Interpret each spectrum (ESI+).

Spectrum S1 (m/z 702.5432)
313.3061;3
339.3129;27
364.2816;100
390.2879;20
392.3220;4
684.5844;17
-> Best ion formula, uncertain: C39H77NO7P+. This scan alone may not settle the call. Eluted at 1306 s.

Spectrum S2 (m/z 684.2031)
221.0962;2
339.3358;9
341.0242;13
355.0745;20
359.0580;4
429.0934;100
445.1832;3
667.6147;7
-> Likely siloxane background ion. This scan alone may not settle the call. Eluted at 1310 s.

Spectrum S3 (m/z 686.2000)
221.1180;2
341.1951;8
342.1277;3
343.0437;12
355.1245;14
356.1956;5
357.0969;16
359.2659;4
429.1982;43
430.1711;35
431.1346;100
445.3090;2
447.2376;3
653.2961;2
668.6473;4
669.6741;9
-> Likely siloxane background ion. This scan alone may not settle the call. Eluted at 1310 s.

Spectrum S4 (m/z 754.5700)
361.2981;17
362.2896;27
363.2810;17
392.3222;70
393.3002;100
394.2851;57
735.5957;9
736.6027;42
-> Tentative formulas, best first: C41H82NNaO7P+, score 0.34. Eluted at 1312 s.

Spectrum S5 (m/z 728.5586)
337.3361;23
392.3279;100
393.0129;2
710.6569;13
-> The ion is C41H79NO7P+. This scan alone may not settle the call. Eluted at 1324 s.
Annotated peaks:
  392.3279 = C21H47NO3P+

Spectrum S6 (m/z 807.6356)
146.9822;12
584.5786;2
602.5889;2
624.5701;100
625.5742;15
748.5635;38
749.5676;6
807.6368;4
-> A weak lead: SM 40:2;O2, C45H89N2O6P, [M+Na]+. Eluted at 1334 s.
Annotated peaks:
  146.9822 = C2H5NaO4P+
  748.5635 = C42H80NNaO6P+ loss of C3H9N
  807.6368 = precursor

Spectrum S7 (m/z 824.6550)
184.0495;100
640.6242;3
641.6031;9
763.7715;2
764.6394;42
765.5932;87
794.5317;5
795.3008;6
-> The ion is C48H91NO7P+. This scan alone may not settle the call. Eluted at 1341 s.

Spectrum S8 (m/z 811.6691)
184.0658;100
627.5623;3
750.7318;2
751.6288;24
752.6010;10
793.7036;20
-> A weak lead: SM 42:3;O2, C47H91N2O6P, [M+H]+. Eluted at 1345 s.

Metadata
Organism or sample type: Homo sapiens
Acquired on: LTQ Velos ETD
Study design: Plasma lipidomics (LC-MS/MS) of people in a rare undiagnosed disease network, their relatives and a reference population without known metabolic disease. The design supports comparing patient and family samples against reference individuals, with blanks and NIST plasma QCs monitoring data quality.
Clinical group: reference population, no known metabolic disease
Material: blood plasma
Method: LC-MS/MS lipidomics positive mode
Data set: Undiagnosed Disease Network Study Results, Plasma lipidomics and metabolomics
